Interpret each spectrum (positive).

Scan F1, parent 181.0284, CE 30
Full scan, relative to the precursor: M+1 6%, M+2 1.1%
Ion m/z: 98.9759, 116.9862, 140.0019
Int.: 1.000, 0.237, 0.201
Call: Reads as calcium adduct ion (CaC6H9N2O2+). (p = 0.89). Retention 8.2 min.

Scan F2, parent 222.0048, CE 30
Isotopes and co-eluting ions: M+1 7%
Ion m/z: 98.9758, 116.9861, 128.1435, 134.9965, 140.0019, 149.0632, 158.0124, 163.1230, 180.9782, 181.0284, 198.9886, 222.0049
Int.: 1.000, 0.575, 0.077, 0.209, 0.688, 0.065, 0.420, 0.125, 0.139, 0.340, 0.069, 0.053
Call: Reads as calcium adduct ion (CaC6H9NO4Na+). (p = 0.94). Retention 8.2 min.

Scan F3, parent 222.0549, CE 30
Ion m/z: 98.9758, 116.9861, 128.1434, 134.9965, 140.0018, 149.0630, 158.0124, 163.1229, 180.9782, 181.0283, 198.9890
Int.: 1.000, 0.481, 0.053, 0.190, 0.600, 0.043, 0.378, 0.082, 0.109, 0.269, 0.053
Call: Reads as calcium adduct ion (CaC8H12N3O2+). (p = 0.70) The spectrum may be mixed. Retention 8.2 min.

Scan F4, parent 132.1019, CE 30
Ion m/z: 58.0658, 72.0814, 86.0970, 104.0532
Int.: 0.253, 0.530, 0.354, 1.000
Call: C6H14NO2+; most likely C6H13NO2 as [M+H]+. No structure assigned. (p = 0.79) The spectrum may be mixed. Retention 8.2 min.
Peak assignments: 58.0658: C3H8N+ loss of C3H6O2; 72.0814: C4H10N+ loss of C2H4O2; 86.0970: C5H12N+ loss of CH2O2
Ranked candidates for C6H13NO2 [M+H]+: 0.18 Norleucine, CCCCC(N)C(=O)O; 0.04 N,N-Diethylglycine, CCN(CC)CC(=O)O; 0.78 something else

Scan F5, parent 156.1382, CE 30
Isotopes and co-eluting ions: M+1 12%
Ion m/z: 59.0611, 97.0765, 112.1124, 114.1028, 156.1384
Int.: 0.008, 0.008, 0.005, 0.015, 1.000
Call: The ion is C9H18NO+. This ion alone may not settle the call. Retention 8.2 min.

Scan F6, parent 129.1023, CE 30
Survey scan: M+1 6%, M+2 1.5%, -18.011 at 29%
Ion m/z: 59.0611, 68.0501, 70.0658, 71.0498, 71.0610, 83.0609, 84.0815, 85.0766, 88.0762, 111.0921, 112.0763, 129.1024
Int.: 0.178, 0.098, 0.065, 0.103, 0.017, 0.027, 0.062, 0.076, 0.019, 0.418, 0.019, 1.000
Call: C6H13N2O+; most likely C6H12N2O as [M+H]+. No structure assigned. (p = 0.77). Retention 8.2 min.
Peak assignments: 59.0611: C2H7N2+ loss of C4H6O; 68.0501: C4H6N+ loss of C2H7NO; 70.0658: C4H8N+ loss of C2H5NO; 71.0498: C4H7O+ loss of C2H6N2; 71.0610: C3H7N2+ loss of C3H6O; 83.0609: C4H7N2+ loss of C2H6O; 84.0815: C5H10N+ loss of CH3NO; 85.0766: C4H9N2+ loss of C2H4O; 88.0762: C4H10NO+ loss of C2H3N; 111.0921: C6H11N2+ loss of H2O; 112.0763: C6H10NO+ loss of NH3; 129.1024: C6H13N2O+ (precursor)

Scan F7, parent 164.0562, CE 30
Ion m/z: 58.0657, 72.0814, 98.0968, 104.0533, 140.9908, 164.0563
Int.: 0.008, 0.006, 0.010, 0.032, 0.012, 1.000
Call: Low-mass fragments fit 58.0657 C3H8N+. No formula scored well. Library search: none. Retention 8.2 min.

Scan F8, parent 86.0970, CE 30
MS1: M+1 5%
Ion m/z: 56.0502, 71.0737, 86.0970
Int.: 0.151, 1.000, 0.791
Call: Best ion formula, uncertain: C5H12N+. (p = 0.84). Retention 8.2 min.
Peak assignments: 56.0502: C3H6N+ loss of C2H6; 86.0970: C5H12N+ (precursor)
Ranked candidates: 0.17 n,n,n-trimethylethenaminium, C=C[N+](C)(C)C as [M]+; 0.07 diethyl(methanidylidene)azanium, [CH-]=[N+](CC)CC as [M+H]+; 0.03 N-ethenyl-N-methylethanamine, C=CN(C)CC as [M+H]+; 0.73 something else

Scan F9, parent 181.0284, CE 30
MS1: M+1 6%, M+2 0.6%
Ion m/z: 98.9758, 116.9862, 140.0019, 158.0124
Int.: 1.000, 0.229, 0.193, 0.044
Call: Reads as calcium adduct ion (CaC6H9N2O2+). (p = 0.89). Retention 8.2 min.

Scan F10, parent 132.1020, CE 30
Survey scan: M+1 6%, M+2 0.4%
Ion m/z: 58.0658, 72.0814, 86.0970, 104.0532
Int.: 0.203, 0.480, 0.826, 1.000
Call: The ion is C6H14NO2+. (p = 0.99). Retention 8.2 min.
Peak assignments: 58.0658: C3H8N+ loss of C3H6O2; 72.0814: C4H10N+ loss of C2H4O2; 86.0970: C5H12N+ loss of CH2O2
Ranked candidates for C6H13NO2 [M+H]+: 0.09 2-(propylamino)propanoic acid, CCCNC(C)C(=O)O; 0.04 N-Me-Nva-OH.HCl, CCCC(NC)C(=O)O; 0.03 Norleucine, CCCCC(N)C(=O)O; 0.84 something else

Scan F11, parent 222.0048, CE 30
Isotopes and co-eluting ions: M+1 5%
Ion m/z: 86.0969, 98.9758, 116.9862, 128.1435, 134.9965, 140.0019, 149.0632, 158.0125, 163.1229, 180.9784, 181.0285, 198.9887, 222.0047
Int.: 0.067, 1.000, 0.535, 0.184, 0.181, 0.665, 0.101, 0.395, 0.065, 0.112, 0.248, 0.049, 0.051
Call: Reads as calcium adduct ion (CaC6H9NO4Na+). (p = 0.94). Retention 8.2 min.

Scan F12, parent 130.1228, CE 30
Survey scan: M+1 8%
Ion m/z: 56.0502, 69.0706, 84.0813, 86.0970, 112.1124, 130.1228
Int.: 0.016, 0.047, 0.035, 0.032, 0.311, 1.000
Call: Likely OCCN1CCCCC1 (C7H15NO, [M+H]+). (p = 0.82). Retention 8.2 min.
Peak assignments: 56.0502: C3H6N+ loss of C4H10O; 69.0706: C5H9+ loss of C2H7NO; 84.0813: C5H10N+ tetrahydropyridinium (piperidine type); 86.0970: C5H12N+ loss of C2H4O; 112.1124: C7H14N+ loss of H2O; 130.1228: C7H16NO+ (precursor)
Ranked candidates for C7H15NO [M+H]+: 0.82 OCCN1CCCCC1; 0.18 something else

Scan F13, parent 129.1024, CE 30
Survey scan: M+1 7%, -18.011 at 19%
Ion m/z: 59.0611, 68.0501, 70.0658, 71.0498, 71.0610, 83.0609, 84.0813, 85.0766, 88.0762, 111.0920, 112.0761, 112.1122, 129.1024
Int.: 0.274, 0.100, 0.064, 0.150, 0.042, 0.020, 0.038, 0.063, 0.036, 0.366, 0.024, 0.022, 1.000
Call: C6H13N2O+; most likely C6H12N2O as [M+H]+. No structure assigned. (p = 0.77). Retention 8.2 min.
Peak assignments: 59.0611: C2H7N2+ loss of C4H6O; 68.0501: C4H6N+ loss of C2H7NO; 70.0658: C4H8N+ loss of C2H5NO; 71.0498: C4H7O+ loss of C2H6N2; 71.0610: C3H7N2+ loss of C3H6O; 83.0609: C4H7N2+ loss of C2H6O; 84.0813: C5H10N+ loss of CH3NO; 85.0766: C4H9N2+ loss of C2H4O; 88.0762: C4H10NO+ loss of C2H3N; 111.0920: C6H11N2+ loss of H2O; 112.0761: C6H10NO+ loss of NH3; 129.1024: C6H13N2O+ (precursor)

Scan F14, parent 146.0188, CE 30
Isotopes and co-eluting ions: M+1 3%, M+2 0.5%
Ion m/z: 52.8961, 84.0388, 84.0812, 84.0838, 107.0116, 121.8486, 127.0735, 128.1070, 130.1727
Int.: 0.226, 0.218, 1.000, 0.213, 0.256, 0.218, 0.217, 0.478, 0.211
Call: No formula scored well. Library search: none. Retention 8.3 min.

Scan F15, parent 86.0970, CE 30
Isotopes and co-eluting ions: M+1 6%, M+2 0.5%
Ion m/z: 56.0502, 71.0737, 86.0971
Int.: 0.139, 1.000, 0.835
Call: Best ion formula, uncertain: C5H12N+. (p = 0.84). Retention 8.3 min.
Peak assignments: 56.0502: C3H6N+ loss of C2H6; 86.0971: C5H12N+ (precursor)
Ranked candidates: 0.17 n,n,n-trimethylethenaminium, C=C[N+](C)(C)C as [M]+; 0.07 diethyl(methanidylidene)azanium, [CH-]=[N+](CC)CC as [M+H]+; 0.03 N-ethenyl-N-methylethanamine, C=CN(C)CC as [M+H]+; 0.73 something else

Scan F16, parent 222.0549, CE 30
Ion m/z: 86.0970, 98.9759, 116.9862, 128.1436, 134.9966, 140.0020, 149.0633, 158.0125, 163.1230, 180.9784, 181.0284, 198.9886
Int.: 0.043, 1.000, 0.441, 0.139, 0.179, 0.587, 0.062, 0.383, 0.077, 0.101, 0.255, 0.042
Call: Reads as calcium adduct ion (CaC8H12N3O2+). (p = 0.70) The spectrum may be mixed. Retention 8.3 min.

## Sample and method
Organism or sample type: Mus musculus
MS platform: Thermo Q Exactive HF-X Orbitrap
Genotype: wild type
Method: HILIC positive mode
Material: Liver
Treatment: fed (control)
Extract: acetonitrile/methanol/water 4/4/2
Project: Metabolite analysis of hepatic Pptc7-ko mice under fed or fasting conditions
